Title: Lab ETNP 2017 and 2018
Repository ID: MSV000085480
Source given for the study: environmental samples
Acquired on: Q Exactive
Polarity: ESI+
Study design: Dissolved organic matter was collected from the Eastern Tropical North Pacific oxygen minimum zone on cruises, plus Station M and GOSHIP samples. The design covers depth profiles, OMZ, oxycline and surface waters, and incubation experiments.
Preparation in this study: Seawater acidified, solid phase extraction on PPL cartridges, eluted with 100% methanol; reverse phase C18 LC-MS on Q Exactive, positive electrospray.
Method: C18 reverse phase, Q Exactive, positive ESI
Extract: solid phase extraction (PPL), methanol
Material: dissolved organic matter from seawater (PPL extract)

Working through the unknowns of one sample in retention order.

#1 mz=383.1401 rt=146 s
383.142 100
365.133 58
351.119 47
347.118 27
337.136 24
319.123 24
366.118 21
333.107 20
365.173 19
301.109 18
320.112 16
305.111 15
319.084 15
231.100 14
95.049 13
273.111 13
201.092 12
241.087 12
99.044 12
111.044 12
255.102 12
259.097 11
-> Likely calcium adduct ion: CaC12H29N3O6S+. Confidence 0.73.

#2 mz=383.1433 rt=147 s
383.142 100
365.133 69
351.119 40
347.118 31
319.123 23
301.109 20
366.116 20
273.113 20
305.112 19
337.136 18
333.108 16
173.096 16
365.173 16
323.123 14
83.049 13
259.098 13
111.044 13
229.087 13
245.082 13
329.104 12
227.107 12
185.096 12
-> Mass differences fit NH3 to 366.116, H2O to 365.133. Low-mass fragments fit 111.044 C6H7O2+, 83.049 C5H7O+.

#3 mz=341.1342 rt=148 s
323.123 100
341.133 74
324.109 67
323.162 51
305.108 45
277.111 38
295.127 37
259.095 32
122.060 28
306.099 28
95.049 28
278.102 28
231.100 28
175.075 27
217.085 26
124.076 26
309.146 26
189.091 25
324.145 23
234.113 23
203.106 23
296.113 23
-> Tentative composition C15H21N2O7+. Confidence 0.70.
Fragment ions: m/z 95.049 C6H7O+ | m/z 122.060 C7H8NO+ | m/z 124.076 C7H10NO+ | m/z 175.075 C11H11O2+ | m/z 189.091 C12H13O2+ | m/z 203.106 C13H15O2+ | m/z 217.085 C13H13O3+ | m/z 234.113 C13H16NO3+ | m/z 278.102 C14H16NO5+ | m/z 296.113 C14H18NO6+ | m/z 323.123 C15H19N2O6+ | m/z 324.109 C15H18NO7+ | m/z 341.133 C15H21N2O7+ (precursor)

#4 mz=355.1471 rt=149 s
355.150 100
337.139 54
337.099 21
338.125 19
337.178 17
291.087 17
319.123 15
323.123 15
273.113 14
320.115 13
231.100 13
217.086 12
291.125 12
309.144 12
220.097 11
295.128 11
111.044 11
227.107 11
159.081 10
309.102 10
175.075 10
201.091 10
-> Likely calcium adduct ion: CaC13H31O6S+. A better scan would help confirm this. Confidence 0.59.

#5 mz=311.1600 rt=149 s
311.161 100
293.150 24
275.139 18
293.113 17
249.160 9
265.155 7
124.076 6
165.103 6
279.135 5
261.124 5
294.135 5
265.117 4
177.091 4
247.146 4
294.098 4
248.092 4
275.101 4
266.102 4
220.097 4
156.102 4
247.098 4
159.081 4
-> Tentative composition C15H23N2O5+. A better scan would help confirm this. Confidence 0.86.
Fragment ions: m/z 124.076 C7H10NO+ | m/z 156.102 C8H14NO2+ | m/z 159.081 C11H11O+ | m/z 165.103 C9H13N2O+ | m/z 177.091 C11H13O2+ | m/z 220.097 C12H14NO3+ | m/z 248.092 C13H14NO4+ | m/z 249.160 C14H21N2O2+ | m/z 261.124 C14H17N2O3+ | m/z 265.155 C14H21N2O3+ | m/z 266.102 C13H16NO5+ | m/z 275.139 C15H19N2O3+ | m/z 279.135 C14H19N2O4+ | m/z 293.150 C15H21N2O4+ | m/z 311.161 C15H23N2O5+ (precursor)

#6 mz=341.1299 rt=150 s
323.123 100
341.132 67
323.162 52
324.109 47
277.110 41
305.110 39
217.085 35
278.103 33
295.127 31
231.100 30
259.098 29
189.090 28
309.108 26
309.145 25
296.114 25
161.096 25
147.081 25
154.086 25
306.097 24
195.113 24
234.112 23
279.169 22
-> Reads as metal adduct ion. Confidence 0.56.

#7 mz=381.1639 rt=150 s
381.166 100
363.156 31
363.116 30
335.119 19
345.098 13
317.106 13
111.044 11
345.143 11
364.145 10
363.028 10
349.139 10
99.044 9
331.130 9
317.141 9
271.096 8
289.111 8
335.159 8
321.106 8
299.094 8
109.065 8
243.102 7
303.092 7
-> Tentative composition C18H25N2O7+. A better scan would help confirm this. Confidence 0.66.
Fragment ions: m/z 99.044 C5H7O2+ | m/z 109.065 C7H9O+ | m/z 111.044 C6H7O2+ | m/z 243.102 C15H15O3+ | m/z 271.096 C16H15O4+ | m/z 331.130 C17H19N2O5+ | m/z 335.159 C17H23N2O5+ | m/z 345.143 C18H21N2O5+ | m/z 349.139 C17H21N2O6+ | m/z 363.156 C18H23N2O6+ | m/z 381.166 C18H25N2O7+ (precursor)

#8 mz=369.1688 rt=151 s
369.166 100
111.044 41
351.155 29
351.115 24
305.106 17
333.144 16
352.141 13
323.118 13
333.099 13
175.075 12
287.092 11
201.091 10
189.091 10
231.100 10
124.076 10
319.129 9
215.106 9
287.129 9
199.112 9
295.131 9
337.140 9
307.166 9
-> Mass differences fit NH3 to 352.141. Low-mass fragments fit 124.076 C7H10NO+, 111.044 C6H7O2+.
